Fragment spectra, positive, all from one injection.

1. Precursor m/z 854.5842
mass:89.0598, I:100, assignment:C4H9O2+
mass:133.0861, I:54, assignment:C6H13O3+
mass:87.0442, I:34, assignment:C4H7O2+
mass:71.0859, I:31, assignment:C5H11+
mass:291.2314, I:24, assignment:C19H31O2+
mass:247.2059, I:20, assignment:C17H27O+
mass:85.1013, I:16, assignment:C6H13+
mass:57.0704, I:14, assignment:C4H9+
mass:177.1122, I:12, assignment:C8H17O4+
mass:121.0646, I:11, assignment:C8H9O+
Assignment: Tentatively CCCCCCCCCc1ccc(OCCOCCOCCOCCOCCOCCOCCOCCOCCOCCOCCOCCOCCOCCO)cc1 or a related isomer (C43H80O15, [M+NH4]+). Class: Phenol ethers. Retention 6.8 min.
Chance of each structure for C43H80O15 [M+NH4]+: CCCCCCCCCc1ccc(OCCOCCOCCOCCOCCOCCOCCOCCOCCOCCOCCOCCOCCOCCO)cc1: 0.33; CCC(C)CCC(CC)c1ccc(OCCOCCOCCOCCOCCOCCOCCOCCOCCOCCOCCOCCOCCOCCO)cc1: 0.06; CCCCCCC(C)(C)c1ccc(OCCOCCOCCOCCOCCOCCOCCOCCOCCOCCOCCOCCOCCOCCO)cc1: 0.04; other: 0.57

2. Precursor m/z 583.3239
mass:155.0104, I:100, assignment:C3H8O5P+
mass:341.3051, I:51, assignment:C21H41O3+
mass:98.9842, I:26, assignment:H4O4P+
mass:71.0858, I:17, assignment:C5H11+
mass:57.0704, I:16, assignment:C4H9+
mass:95.0856, I:15, assignment:C7H11+
mass:81.0701, I:10, assignment:C6H9+
mass:85.1013, I:9, assignment:C6H13+
mass:97.1012, I:8, assignment:C7H13+
mass:109.1012, I:7, assignment:C8H13+
Assignment: Probably LPI 18:0, C27H53O12P, as [M+H-H2O]+. Retention 6.8 min.

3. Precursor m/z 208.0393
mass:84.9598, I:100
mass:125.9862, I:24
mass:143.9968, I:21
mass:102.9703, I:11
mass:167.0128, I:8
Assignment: Probably not a sample metabolite as such: calcium adduct ion, CaC7H10N3O2+. Retention 6.7 min.

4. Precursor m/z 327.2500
mass:327.2507, I:100, assignment:precursor
mass:304.1853, I:63
mass:95.0855, I:18, assignment:C7H11+
mass:69.0703, I:17, assignment:C5H9+
mass:83.0856, I:16, assignment:C6H11+
mass:81.0702, I:15, assignment:C6H9+
mass:109.1013, I:12, assignment:C8H13+
mass:240.9104, I:8
mass:222.9915, I:8
mass:97.1012, I:7, assignment:C7H13+
Assignment: Composition C17H36NaO4+; not identified further. Class: Organooxygen compounds. This ion alone may not settle the call. Retention 6.8 min.

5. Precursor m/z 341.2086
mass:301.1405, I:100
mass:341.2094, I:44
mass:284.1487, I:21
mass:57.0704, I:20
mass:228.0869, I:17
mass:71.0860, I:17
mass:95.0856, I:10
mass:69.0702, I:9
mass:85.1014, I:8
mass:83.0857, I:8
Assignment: Low-mass fragments fit 95.0856 C7H11+, 85.1014 C6H13+, 83.0857 C6H11+, 71.0860 C5H11+, 69.0702 C5H9+, 57.0704 C4H9+. Formula: undetermined. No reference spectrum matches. Retention 6.8 min.

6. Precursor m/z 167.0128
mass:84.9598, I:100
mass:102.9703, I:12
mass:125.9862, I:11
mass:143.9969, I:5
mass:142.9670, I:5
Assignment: Reads as inorganic or metal-containing ion. Retention 6.8 min.

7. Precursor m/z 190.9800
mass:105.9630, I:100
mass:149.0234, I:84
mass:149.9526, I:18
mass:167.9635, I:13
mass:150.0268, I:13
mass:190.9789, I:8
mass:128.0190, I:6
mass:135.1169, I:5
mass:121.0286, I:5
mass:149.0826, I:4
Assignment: Reads as inorganic or metal-containing ion. Retention 6.7 min.

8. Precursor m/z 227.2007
mass:186.1853, I:100
mass:227.1998, I:24, assignment:precursor
mass:69.0702, I:24, assignment:C5H9+
mass:95.0856, I:21, assignment:C7H11+
mass:83.0857, I:15, assignment:C6H11+
mass:81.0701, I:14, assignment:C6H9+
mass:209.1903, I:12, assignment:C14H25O+
mass:97.1013, I:12, assignment:C7H13+
mass:109.1013, I:12, assignment:C8H13+
mass:97.0650, I:12, assignment:C6H9O+
Assignment: Likely formula C14H26O2 ([M+H]+, ion C14H27O2+). Retention 6.7 min.

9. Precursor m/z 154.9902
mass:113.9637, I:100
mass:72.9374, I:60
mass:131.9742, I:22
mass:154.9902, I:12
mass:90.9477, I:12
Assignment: Reads as inorganic or metal-containing ion. Retention 6.8 min.

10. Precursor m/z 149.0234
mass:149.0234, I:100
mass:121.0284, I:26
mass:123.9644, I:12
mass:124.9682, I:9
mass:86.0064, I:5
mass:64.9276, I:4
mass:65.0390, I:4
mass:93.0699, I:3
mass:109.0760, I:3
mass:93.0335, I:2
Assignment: Composition C8H5O3+; not identified further. A better scan would help confirm this. Retention 6.7 min.

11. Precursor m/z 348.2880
mass:348.2879, I:100, assignment:precursor
mass:331.2624, I:17, assignment:C22H35O2+
mass:179.1432, I:12, assignment:C12H19O+
mass:81.0701, I:9, assignment:C6H9+
mass:95.0494, I:7, assignment:C6H7O+
mass:121.1009, I:6, assignment:C9H13+
mass:57.0703, I:4, assignment:C4H9+
mass:123.1166, I:4, assignment:C9H15+
mass:93.0699, I:4, assignment:C7H9+
mass:79.0546, I:4, assignment:C6H7+
Assignment: Tentative composition C22H38NO2+. Retention 6.7 min.
Chance of each structure for C22H34O2 [M+NH4]+: CCCCCCc1ccc(CCc2ccc(CCCCCC)o2)o1 (in silico): 0.08; other: 0.92

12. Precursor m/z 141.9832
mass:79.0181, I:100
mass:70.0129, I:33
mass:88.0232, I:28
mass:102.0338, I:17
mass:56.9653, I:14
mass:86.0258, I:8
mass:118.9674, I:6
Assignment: Low-mass fragments fit 79.0181 C5H3O+. Formula: undetermined. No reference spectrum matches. Retention 6.8 min.

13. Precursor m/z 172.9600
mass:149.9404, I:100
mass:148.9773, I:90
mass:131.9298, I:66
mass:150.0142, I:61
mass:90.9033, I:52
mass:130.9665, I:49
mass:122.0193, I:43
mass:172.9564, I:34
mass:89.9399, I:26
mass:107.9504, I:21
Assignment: Reads as inorganic or metal-containing ion. Retention 6.7 min.

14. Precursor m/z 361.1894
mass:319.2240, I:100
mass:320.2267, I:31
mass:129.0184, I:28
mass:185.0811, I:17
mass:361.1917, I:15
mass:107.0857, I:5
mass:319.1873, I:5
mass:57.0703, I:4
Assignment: Low-mass fragments fit 129.0184 C5H5O4+, 107.0857 C8H11+. Formula: undetermined. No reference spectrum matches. Retention 6.8 min.

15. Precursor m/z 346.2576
mass:81.0337, I:100, assignment:C5H5O+
mass:283.1584, I:41
mass:67.0546, I:39, assignment:C5H7+
mass:81.0701, I:36, assignment:C6H9+
mass:95.0856, I:34, assignment:C7H11+
mass:85.0650, I:33, assignment:C5H9O+
mass:107.0492, I:32, assignment:C7H7O+
mass:85.0285, I:28, assignment:C4H5O2+
mass:71.0494, I:26, assignment:C4H7O+
mass:79.0546, I:16, assignment:C6H7+
Assignment: Likely formula C18H32O5 ([M+NH4]+, ion C18H36NO5+). Retention 6.8 min.

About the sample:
Sample origin: Mus musculus
Instrument: Q Exactive
Treatment: control (no sleep deprivation)
Health: healthy
Material: serum
Strain: C57BL/6N
Extract: methanol-water (4:1)
Method: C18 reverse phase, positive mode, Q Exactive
Study: ONR Primary - plasma
Accession: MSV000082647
